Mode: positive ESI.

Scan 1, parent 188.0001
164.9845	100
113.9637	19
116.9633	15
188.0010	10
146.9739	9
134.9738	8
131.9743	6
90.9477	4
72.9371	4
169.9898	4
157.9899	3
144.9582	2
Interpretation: Reads as inorganic or metal-containing ion. Estimated probability 0.80. Retention time: 2.4 min.

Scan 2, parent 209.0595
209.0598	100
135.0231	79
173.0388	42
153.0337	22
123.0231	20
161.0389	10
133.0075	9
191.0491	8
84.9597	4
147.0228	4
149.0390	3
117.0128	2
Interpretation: Reads as calcium adduct ion (CaC8H13N2O2+). A better scan would help confirm this. Estimated probability 0.81. Retention time: 2.4 min.

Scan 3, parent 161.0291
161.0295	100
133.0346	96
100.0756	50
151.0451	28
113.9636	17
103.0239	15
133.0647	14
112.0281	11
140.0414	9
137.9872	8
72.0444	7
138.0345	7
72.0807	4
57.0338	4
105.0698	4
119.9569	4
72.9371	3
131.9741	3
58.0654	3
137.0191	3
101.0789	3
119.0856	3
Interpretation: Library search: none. Formula: undetermined. Neutral losses: CO to 133.0346. Retention time: 2.4 min.

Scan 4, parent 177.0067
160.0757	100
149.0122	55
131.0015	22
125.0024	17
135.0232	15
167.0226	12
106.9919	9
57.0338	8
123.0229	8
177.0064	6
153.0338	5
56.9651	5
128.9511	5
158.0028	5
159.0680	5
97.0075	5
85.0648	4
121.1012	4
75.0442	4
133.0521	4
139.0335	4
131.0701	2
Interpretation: Reads as calcium adduct ion (CaC5H8NO2Na+). Estimated probability 0.77. Retention time: 2.4 min.

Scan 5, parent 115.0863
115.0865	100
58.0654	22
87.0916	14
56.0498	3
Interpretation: Tentatively 1,3-Dimethyl-2-imidazolidinone, CN1CCN(C)C1=O (C5H10N2O, [M+H]+). Estimated probability 0.68. Retention time: 2.4 min.
Peak formulas, by exact mass: 56.0498 C3H6N+ (loss of C2H5NO); 58.0654 C3H8N+ (loss of C2H3NO); 87.0916 C4H11N2+ (loss of CO); 115.0865 C5H11N2O+ (precursor)
Ranked candidates for C5H10N2O [M+H]+: 1,3-Dimethyl-2-imidazolidinone, CN1CCN(C)C1=O: 68%; 1-methylpiperazin-2-one, CN1CCNCC1=O: 7%; other: 25%

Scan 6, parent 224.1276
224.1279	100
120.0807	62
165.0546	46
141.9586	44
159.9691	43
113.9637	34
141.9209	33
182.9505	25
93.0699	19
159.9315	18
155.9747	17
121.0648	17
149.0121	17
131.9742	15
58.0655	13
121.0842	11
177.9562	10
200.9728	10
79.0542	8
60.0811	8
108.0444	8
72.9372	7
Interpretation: Best ion formula, uncertain: C12H18NO3+. A better scan would help confirm this. Much of the strong signal is not assigned to this ion. Retention time: 2.4 min.

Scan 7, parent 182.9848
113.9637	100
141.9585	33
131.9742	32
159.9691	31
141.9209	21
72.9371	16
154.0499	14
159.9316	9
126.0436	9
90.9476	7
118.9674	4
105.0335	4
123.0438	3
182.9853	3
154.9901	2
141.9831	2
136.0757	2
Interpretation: Reads as inorganic or metal-containing ion. Estimated probability 0.80. Retention time: 2.4 min.

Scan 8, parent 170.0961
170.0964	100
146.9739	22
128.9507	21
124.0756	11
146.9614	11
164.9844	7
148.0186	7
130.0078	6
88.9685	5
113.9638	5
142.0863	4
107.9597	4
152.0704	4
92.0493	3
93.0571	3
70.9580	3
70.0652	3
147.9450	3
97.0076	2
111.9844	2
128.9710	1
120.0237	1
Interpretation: Best ion formula, uncertain: C12H12N+. Retention time: 2.4 min.

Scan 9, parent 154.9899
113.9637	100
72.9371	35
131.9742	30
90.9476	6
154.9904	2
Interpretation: Reads as inorganic or metal-containing ion. Estimated probability 0.80. Retention time: 2.4 min.

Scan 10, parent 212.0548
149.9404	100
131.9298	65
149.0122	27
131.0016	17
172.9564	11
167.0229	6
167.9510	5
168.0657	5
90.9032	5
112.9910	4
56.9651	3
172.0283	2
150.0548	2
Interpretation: Best ion formula, uncertain: C9H10NO5+. A better scan would help confirm this. Much of the strong signal is not assigned to this ion. Retention time: 2.4 min.

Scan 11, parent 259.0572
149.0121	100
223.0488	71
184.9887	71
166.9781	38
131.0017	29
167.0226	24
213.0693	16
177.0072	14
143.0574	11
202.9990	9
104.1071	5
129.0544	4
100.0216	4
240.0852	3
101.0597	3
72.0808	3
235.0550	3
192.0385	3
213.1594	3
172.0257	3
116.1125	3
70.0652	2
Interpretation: Best ion formula, uncertain: C9H16KO6+. This ion alone may not settle the call. Much of the strong signal is not assigned to this ion. Retention time: 2.4 min.

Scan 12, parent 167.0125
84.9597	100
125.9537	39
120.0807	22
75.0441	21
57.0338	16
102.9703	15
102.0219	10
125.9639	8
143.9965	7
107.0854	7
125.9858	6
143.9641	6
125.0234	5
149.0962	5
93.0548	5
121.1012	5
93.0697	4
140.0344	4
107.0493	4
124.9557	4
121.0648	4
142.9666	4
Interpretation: Reads as inorganic or metal-containing ion. A better scan would help confirm this. Estimated probability 0.78. Retention time: 2.5 min.

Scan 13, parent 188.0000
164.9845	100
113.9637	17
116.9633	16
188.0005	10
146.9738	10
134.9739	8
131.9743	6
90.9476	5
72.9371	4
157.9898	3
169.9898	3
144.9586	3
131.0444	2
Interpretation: Reads as inorganic or metal-containing ion. Estimated probability 0.80. Retention time: 2.5 min.

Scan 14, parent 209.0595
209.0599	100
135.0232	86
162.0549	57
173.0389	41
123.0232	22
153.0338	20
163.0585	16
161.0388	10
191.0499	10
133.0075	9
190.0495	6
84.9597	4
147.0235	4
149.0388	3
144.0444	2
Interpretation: Reads as calcium adduct ion (CaC8H13N2O2+). Estimated probability 0.83. Retention time: 2.5 min.

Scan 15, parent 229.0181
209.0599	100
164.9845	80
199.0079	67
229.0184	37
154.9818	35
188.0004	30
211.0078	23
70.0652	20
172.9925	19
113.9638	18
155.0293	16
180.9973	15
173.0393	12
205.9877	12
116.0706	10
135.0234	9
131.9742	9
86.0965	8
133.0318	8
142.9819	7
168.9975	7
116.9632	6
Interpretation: Reads as iron adduct ion (FeC5H17O4S+). A better scan would help confirm this. Estimated probability 0.87. Retention time: 2.5 min.

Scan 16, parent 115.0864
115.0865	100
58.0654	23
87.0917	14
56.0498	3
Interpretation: Tentatively 1,3-Dimethyl-2-imidazolidinone, CN1CCN(C)C1=O (C5H10N2O, [M+H]+). Estimated probability 0.68. Retention time: 2.5 min.
Peak formulas, by exact mass: 56.0498 C3H6N+ (loss of C2H5NO); 58.0654 C3H8N+ (loss of C2H3NO); 87.0917 C4H11N2+ (loss of CO); 115.0865 C5H11N2O+ (precursor)
Ranked candidates for C5H10N2O [M+H]+: 1,3-Dimethyl-2-imidazolidinone, CN1CCN(C)C1=O: 68%; 1-methylpiperazin-2-one, CN1CCNCC1=O: 7%; other: 25%

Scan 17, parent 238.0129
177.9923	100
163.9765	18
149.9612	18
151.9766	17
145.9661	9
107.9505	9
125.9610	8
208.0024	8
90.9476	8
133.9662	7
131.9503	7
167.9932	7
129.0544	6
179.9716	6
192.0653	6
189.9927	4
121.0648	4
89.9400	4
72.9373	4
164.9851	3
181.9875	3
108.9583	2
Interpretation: Reads as inorganic or metal-containing ion. Estimated probability 0.80. Retention time: 2.5 min.

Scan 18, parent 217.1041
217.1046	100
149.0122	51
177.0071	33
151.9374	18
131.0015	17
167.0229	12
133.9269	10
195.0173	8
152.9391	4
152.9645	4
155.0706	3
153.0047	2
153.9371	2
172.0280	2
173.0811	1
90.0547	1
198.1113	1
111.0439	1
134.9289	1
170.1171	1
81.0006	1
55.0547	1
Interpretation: Best ion formula, uncertain: C8H18NaO5+. This ion alone may not settle the call. Much of the strong signal is not assigned to this ion. Retention time: 2.5 min.

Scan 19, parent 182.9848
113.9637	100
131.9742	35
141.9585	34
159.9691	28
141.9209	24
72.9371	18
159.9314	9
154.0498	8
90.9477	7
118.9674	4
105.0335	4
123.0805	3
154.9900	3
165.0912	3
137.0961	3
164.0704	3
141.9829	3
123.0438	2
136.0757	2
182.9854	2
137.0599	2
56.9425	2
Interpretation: Reads as inorganic or metal-containing ion. Estimated probability 0.80. Retention time: 2.5 min.

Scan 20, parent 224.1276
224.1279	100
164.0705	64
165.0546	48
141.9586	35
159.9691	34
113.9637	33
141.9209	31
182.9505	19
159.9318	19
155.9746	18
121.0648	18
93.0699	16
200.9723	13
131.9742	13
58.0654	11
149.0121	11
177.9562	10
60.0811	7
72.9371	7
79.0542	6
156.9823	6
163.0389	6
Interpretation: Best ion formula, uncertain: C12H18NO3+. A better scan would help confirm this. Retention time: 2.5 min.

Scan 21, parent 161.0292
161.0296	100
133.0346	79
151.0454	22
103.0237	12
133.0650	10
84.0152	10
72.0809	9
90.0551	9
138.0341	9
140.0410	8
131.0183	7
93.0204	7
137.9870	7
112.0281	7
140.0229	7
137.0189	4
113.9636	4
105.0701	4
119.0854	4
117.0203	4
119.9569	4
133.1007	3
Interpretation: Reads as magnesium adduct ion (MgC4H9O5+). Estimated probability 0.55. Retention time: 2.5 min.

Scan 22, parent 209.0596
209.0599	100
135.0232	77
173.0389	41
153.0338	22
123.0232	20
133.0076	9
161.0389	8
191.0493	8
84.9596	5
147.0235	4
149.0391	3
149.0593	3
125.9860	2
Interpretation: Best ion formula, uncertain: C14H9O2+. A better scan would help confirm this. Estimated probability 0.50. Retention time: 2.6 min.

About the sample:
Sample origin: Hylobates lar
Mass spectrometer: Q Exactive
Extract: 50% methanol
Method: LC-MS/MS, Q Exactive, DDA
Material: feces
Dataset: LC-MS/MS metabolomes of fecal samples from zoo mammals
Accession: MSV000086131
